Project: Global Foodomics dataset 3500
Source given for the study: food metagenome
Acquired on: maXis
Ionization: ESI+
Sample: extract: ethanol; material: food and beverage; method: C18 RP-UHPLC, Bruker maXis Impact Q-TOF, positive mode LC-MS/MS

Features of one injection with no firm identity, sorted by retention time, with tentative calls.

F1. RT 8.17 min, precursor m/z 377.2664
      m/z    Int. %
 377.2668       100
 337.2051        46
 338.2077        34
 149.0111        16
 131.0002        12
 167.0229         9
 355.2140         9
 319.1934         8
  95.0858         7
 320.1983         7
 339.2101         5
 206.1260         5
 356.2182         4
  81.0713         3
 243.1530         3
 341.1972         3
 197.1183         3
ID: Ion formula C21H38NaO4+; adduct and structure open. This ion alone may not settle the call. Some main peaks are unassigned, so the spectrum may be mixed.

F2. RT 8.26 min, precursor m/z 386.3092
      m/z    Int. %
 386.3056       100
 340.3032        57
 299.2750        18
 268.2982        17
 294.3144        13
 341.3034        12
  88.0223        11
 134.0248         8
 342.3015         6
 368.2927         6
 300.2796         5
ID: Precursor loses CH2O2 to 340.3032. Tentative formulas, best first: C22H44NO2S+ 0.26.

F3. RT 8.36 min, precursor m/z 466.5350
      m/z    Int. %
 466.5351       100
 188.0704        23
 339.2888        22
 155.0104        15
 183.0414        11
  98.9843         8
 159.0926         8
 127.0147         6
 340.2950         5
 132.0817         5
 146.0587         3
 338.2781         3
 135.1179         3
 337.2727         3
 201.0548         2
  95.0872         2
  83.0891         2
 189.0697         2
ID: Best ion formula, uncertain: C32H68N+. This scan alone may not settle the call.

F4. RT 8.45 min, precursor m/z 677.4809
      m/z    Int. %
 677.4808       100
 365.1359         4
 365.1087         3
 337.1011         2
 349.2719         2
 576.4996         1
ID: Best ion formula, uncertain: C34H70NaO11+. This ion alone may not settle the call.

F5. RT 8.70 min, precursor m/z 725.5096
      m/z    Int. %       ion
 599.5048       100 C39H67O4+
 600.5059        40
 601.5140        21
 337.2741        18 C21H37O3+
 183.0412        17 C5H12O5P+
 263.2375        11 C18H31O+
 602.5193        10
 148.9953         9
  95.0855         6  C7H11+
 338.2790         6
 597.4817         6
 603.5349         5 C39H71O4+
 604.5356         5
 261.2231         5
 109.1027         5
 723.5013         5
 123.1191         4
 137.1309         4
ID: Likely formula C41H73O8P ([M+H]+, ion C41H74O8P+). Confidence 0.97.
Possible structures for C41H73O8P [M+H]+ (probability): CCCCCC=CCC=CCCCCCCCC(=O)OCC(COP(=O)(O)OCC)OC(=O)CCCCCCCC=CCC=CCCCCC 30%; CCC=CCC=CCC=CCCCCCCCCCC(=O)OC(COC(=O)CCCCCCCC=CCCCCCC)COP(=O)(O)OCC 9%; none of these 61%

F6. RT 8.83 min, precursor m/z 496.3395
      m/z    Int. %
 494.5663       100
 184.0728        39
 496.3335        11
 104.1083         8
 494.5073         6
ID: Ion formula C24H51NO7P+; adduct and structure open. Some main peaks are unassigned, so the spectrum may be mixed.

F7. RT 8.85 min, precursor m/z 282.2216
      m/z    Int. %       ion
 282.2222       100 precursor
 134.0961        63 C9H12N+
 211.1351        11 C15H17N+•
 210.1288         8 C15H16N+ (C5H12 lost)
 135.1010         3
 212.1364         2
  93.0591         2
 170.0961         2
 242.2508         2
ID: [M+H]+ of C20H27N; best candidate, uncertain: N-phenyl-4-(2,4,4-trimethylpentan-2-yl)aniline, CC(C)(C)CC(C)(C)c1ccc(Nc2ccccc2)cc1. Confidence 0.57.
Possible structures for C20H27N [M+H]+ (probability): N-phenyl-4-(2,4,4-trimethylpentan-2-yl)aniline, CC(C)(C)CC(C)(C)c1ccc(Nc2ccccc2)cc1 57%; DBDPA, CC(C)(C)c1ccc(Nc2ccc(C(C)(C)C)cc2)cc1 10%; 4-(2-methylheptan-2-yl)-N-phenylaniline, CCCCCC(C)(C)c1ccc(Nc2ccccc2)cc1 6%; none of these 27%

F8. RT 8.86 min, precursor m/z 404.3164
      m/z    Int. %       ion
 120.0809       100 C8H10N+
 166.0850        46
 121.0831        13
 167.0881         6
 103.0538         5   C8H7+
 149.0623         3
ID: [M+H]+ of C25H41NO3; probably Phe-C16:0, CCCCCCCCCCCCCCCC(=O)NC(Cc1ccccc1)C(=O)O or a near isomer. Class: Carboxylic acids and derivatives. This scan alone may not settle the call. Confidence 0.80.
Possible structures for C25H41NO3 [M+H]+ (probability): Phe-C16:0, CCCCCCCCCCCCCCCC(=O)NC(Cc1ccccc1)C(=O)O 80%; none of these 20%

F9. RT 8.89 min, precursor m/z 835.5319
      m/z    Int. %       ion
 575.5049       100 C37H67O4+
 576.5073        50
 577.5103        13
 263.2361         6 C18H31O+
 313.2754         4 C19H37O3+
 239.2356         3
 337.2742         3
  95.0869         2
 264.2362         2
 123.1161         2
ID: A weak lead: PI 34:2, C43H79O13P, [M+H]+. Confidence 0.64.

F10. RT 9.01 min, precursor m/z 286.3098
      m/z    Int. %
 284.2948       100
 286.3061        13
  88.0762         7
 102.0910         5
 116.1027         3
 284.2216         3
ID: Ion formula C18H40NO+; adduct and structure open.

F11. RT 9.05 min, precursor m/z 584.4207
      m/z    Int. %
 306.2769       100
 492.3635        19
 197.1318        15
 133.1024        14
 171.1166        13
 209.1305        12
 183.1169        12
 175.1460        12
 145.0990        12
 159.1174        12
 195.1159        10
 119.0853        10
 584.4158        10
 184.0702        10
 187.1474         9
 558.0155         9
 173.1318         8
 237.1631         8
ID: By mass alone: 173.1318 C13H17+, 171.1166 C13H15+, 159.1174 C12H15+, 119.0853 C9H11+.

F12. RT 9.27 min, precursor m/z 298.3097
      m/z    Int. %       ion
 298.3104       100 precursor
 256.2640        59 C16H34NO+ (C3H6 lost)
 257.2667        16
 102.0923         4 C5H12NO+
 116.1084         3
 238.2515         3
  84.0828         2
  83.0872         2
 130.1211         2
 280.2986         1
  85.1044         1
 239.2598         1
ID: Likely formula C19H39NO ([M+H]+, ion C19H40NO+). This scan alone may not settle the call. Confidence 0.92.
Possible structures for C19H39NO [M+H]+ (probability): Hexadecanoic acid propylamide, CCCCCCCCCCCCCCCC(=O)NCCC 10%; none of these 90%

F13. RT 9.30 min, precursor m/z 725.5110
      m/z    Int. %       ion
 599.5031       100 C39H67O4+
 600.5050        44
 601.5153        30
 148.9977        18
 183.0397        14
 263.2340        14
 603.5367        13 C39H71O4+
 337.2768        13
 597.4799        12
  95.0854         7  C7H11+
 723.4993         7
 602.5173         7
 722.4845         7
 135.1177         7 C10H15+
 575.5021         5 C37H67O4+
 245.2279         4
 123.1167         4  C9H15+
 598.4905         4
ID: Likely formula C41H73O8P ([M+H]+, ion C41H74O8P+). Confidence 0.96.
Possible structures for C41H73O8P [M+H]+ (probability): CCCCCC=CCC=CCCCCCCCC(=O)OCC(COP(=O)(O)OCC)OC(=O)CCCCCCCC=CCC=CCCCCC 30%; CCC=CCC=CCC=CCCCCCCCCCC(=O)OC(COC(=O)CCCCCCCC=CCCCCCC)COP(=O)(O)OCC 9%; none of these 61%

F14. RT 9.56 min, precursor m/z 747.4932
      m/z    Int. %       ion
 148.9978       100 C2H7NaO4P+
 747.4921        69 precursor
 621.4846        58
 603.5349        36
 599.5055        28 C39H67O4+
 622.4903        24
 573.4857        23
 604.5369        20
 601.5135        15
 184.0735        15 C9H12O4+•
 623.4991        13 C39H68NaO4+
 574.4970        13 C37H66O4+•
 600.5038        10
 467.2522         9 C23H41NaO6P+
 263.2351         8 C16H32NaO+
 745.5002         8
 602.5294         8
 123.1119         7
ID: Likely formula C41H73O8P ([M+Na]+, ion C41H73NaO8P+). Class: Glycerophospholipids. Confidence 0.95.
Possible structures for C41H73O8P [M+Na]+ (probability): CCCCCC=CCC=CCCCCCCCC(=O)OCC(COP(=O)(O)OCC)OC(=O)CCCCCCCC=CCC=CCCCCC 30%; CCCC=CCC=CCCCCCCCC(=O)OCC(COP(=O)(O)OCC)OC(=O)CCCCCCCCCC=CCC=CCCCCC 12%; CCC=CCC=CCC=CCC=CCCC(=O)OC(COC(=O)CCCCCCCCCCCCCCCCCCC)COP(=O)(O)OCC 5%; CCCCC=CCC=CCCCCCCCC(=O)OCC(COP(=O)(O)OCC)OC(=O)CCCCCCCC=CCC=CCCCCCC 4%; none of these 49%

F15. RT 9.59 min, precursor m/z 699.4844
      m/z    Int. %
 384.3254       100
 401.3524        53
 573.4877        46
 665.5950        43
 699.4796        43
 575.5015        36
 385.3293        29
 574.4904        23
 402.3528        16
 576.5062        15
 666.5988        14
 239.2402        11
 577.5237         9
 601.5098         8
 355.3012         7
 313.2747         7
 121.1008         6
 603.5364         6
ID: By mass alone: 121.1008 C9H13+.

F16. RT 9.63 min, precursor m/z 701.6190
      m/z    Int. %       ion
 384.3256       100 C26H42NO+
 401.3519        48 C26H45N2O+
 385.3301        31
 665.5968        27 C44H77N2O2+ (2 H2O lost)
 573.4887        19 C37H65O4+
 666.5990        19
 575.5054        16 C37H67O4+
 402.3564        14
 355.2984        10 C25H39O+
 574.4930         9
 386.3303         5
 576.5082         5
 667.6088         5
 699.4807         4
 105.0709         4
 367.2998         4
 183.0407         4
 577.5177         4
ID: Best ion formula, uncertain: C44H81N2O4+. Confidence 0.67.
Possible structures for C44H80N2O4 [M+H]+ (probability): CCCCCCC(O)CCCCCCCCCCC(=O)NCc1cccc(CNC(=O)CCCCCCCCCCC(O)CCCCCC)c1 28%; CCCCCCC(O)CCCCCCCCCCC(=O)NCc1ccc(CNC(=O)CCCCCCCCCCC(O)CCCCCC)cc1 17%; CCCCCCCC(O)CCCCCCCCCC(=O)NCc1cccc(CNC(=O)CCCCCCCCCC(O)CCCCCCC)c1 3%; none of these 52%

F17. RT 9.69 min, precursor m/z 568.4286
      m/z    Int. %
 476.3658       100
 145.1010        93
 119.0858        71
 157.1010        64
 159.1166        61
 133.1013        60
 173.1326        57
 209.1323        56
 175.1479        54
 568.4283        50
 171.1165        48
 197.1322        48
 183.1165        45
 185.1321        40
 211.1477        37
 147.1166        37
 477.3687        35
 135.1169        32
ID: By mass alone: 173.1326 C13H17+, 171.1165 C13H15+, 159.1166 C12H15+, 157.1010 C12H13+, 147.1166 C11H15+, 145.1010 C11H13+, 135.1169 C10H15+, 133.1013 C10H13+, 119.0858 C9H11+. Tentative formulas, best first: C36H59NO2P+ 0.10.

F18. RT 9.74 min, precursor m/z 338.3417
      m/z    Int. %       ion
 338.3416       100 precursor
 135.1163        95 C10H15+
  97.1013        93  C7H13+
 149.1322        75 C11H17+
 114.0917        74 C6H12NO+
  83.0857        69  C6H11+
 121.1011        66  C9H13+
 100.0760        63 C5H10NO+
 303.3040        51 C22H39+ (H2O + NH3 lost)
  95.0859        50  C7H11+
 321.3141        49 C22H41O+ (NH3 lost)
 111.0808        49 C7H11O+
 139.1118        48 C9H15O+
 107.0858        48  C8H11+
 109.1012        46  C8H13+
 128.1066        45 C7H14NO+
 111.1167        44  C8H15+
  97.0649        38  C6H9O+
ID: Likely formula C22H43NO ([M+H]+, ion C22H44NO+). Confidence 0.97.

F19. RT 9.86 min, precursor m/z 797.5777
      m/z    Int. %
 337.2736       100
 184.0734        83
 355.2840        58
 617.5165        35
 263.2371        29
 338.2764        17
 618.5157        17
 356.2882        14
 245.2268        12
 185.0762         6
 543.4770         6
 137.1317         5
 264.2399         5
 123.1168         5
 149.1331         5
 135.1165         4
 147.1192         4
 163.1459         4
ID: Precursor loses C6H12O6 to 617.5165. By mass alone: 137.1317 C10H17+.

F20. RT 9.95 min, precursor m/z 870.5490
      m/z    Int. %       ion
 597.4876       100
 598.4927        46
 599.4958        10
 220.0366         7 C7H11NO5P+
 176.0925         6 C7H14NO4+
 158.0809         5 C7H12NO3+
 816.5205         5 C46H75NO9P+ (3 H2O lost)
 274.0694         3
 870.5489         3 precursor
 263.2390         3
  95.0858         2
ID: Likely formula C46H80NO12P ([M+H]+, ion C46H81NO12P+). Confidence 0.76.
Possible structures for C46H80NO12P [M+H]+ (probability): CCC=CCC=CCC=CCC=CCC=CCCCC(=O)OC(COC(=O)CCCCCCCCCCCCCCC)COP(=O)(O)OCCNCC1(O)OCC(O)C1O (in silico) 14%; none of these 86%

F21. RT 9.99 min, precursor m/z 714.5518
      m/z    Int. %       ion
 262.2526       100 C18H32N+
 516.4772        21 C34H62NO2+
 263.2557        20
 534.4882        15 C34H64NO3+
 280.2636        15 C18H34NO+
 250.2533        12 C17H32N+
 517.4813         8
 535.4907         6
 696.5401         6 C40H74NO8+ (H2O lost)
 272.2575         5 C16H34NO2+
 504.4800         5 C33H62NO2+
 518.4912         5 C34H64NO2+
 233.2261         4 C17H29+
 245.2261         4
 697.5447         4
 571.4712         3
 281.2673         2
 505.4814         2
ID: A weak lead: HexCer 34:2;O3, C40H75NO9, [M+H]+. Confidence 0.53.

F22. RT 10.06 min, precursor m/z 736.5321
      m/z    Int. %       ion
 262.2518       100
 736.5355        38 precursor
 542.4957        28 C36H64NO2+
 560.5043        26
 597.4868        14
 280.2653        14
 263.2584        13
 250.2537        12 C17H32N+
 722.5579         9
 184.0719         7
 530.4875         7
 544.5093         7
 598.4901         7
 337.2725         6
 245.2257         5 C18H29+
 543.4925         5
 233.2295         4
 561.5092         3
ID: A weak lead: HexCer 34:2;O3, C40H75NO9, [M+Na]+. Confidence 0.66.

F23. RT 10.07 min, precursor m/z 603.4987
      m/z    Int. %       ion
 603.4979       100 precursor
 337.2739        43 C21H37O3+
 585.4886        41 C38H65O4+ (H2O lost)
 323.2591        30 C20H35O3+
 586.4933        18
 529.4659        17
 109.1011        17  C8H13+
 149.1319        15 C11H17+
 121.1004        14  C9H13+
 151.1476        11 C11H19+
 511.4496        10 C35H59O2+ (C3H8O3 lost)
 325.2697        10
  95.0860        10  C7H11+
 261.2191         9
 335.2572         9 C21H35O3+
 123.1170         9  C9H15+
 247.2036         9
 338.2813         9
ID: Likely formula C38H66O5 ([M+H]+, ion C38H67O5+). Class: Glycerolipids. Confidence 0.84.

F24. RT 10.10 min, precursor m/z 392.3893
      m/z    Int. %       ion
 392.3886       100 precursor
 308.2946        38 C20H38NO+ (C6H12 lost)
 336.3262        23 C22H42NO+ (C4H8 lost)
 324.3261        15 C21H42NO+ (C5H8 lost)
 109.1010        12  C8H13+
 309.2961        10
 306.3147         9 C21H40N+ (C5H10O lost)
 334.3477         8 C23H44N+ (C3H6O lost)
 107.0867         8
 135.1171         7 C10H15+
 320.3349         6
 100.0764         6 C5H10NO+
 168.1386         5 C10H18NO+
 337.3304         5
 360.3624         5 C25H46N+ (CH4O lost)
 112.0761         5 C6H10NO+
 123.1160         4  C9H15+
 110.0953         4
ID: Best ion formula, uncertain: C26H50NO+. This scan alone may not settle the call. Confidence 0.73.
Possible structures (probability): N-octyloctadeca-9,12-dienamide, CCCCCC=CCC=CCCCCCCCC(=O)NCCCCCCCC as [M+H]+ 20%; N,N-dibutyloctadeca-9,12-dienamide, CCCCCC=CCC=CCCCCCCCC(=O)N(CCCC)CCCC as [M+H]+ 12%; N,N-dibutyl-12-hydroxyoctadec-9-enamide, CCCCCCC(O)CC=CCCCCCCCC(=O)N(CCCC)CCCC as [M+H-H2O]+ 4%; none of these 64%

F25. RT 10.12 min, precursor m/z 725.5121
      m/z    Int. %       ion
 599.5040       100 C39H67O4+
 601.5212        47 C39H69O4+
 600.5068        45
 148.9977        41
 603.5361        39 C39H71O4+
 337.2738        35 C21H37O3+
 263.2365        22 C18H31O+
 723.4938        20
 597.4877        19
 722.4888        15
 183.0417        13 C5H12O5P+
 285.2437        11 C17H33O3+
 725.5026        11
 722.5379        11
 575.5006        10 C37H67O4+
 602.5206         9
 133.1012         9 C10H13+
  95.0859         9  C7H11+
ID: Likely formula C41H73O8P ([M+H]+, ion C41H74O8P+). Confidence 0.85.
Possible structures for C41H73O8P [M+H]+ (probability): CCCCCC=CCC=CCCCCCCCC(=O)OCC(COP(=O)(O)OCC)OC(=O)CCCCCCCC=CCC=CCCCCC 30%; CCC=CCC=CCC=CCCCCCCCCCC(=O)OC(COC(=O)CCCCCCCC=CCCCCCC)COP(=O)(O)OCC 7%; CCCCC=CCC=CCCCCCCCC(=O)OCC(COP(=O)(O)OCC)OC(=O)CCCCCCCC=CCC=CCCCCCC 3%; none of these 60%
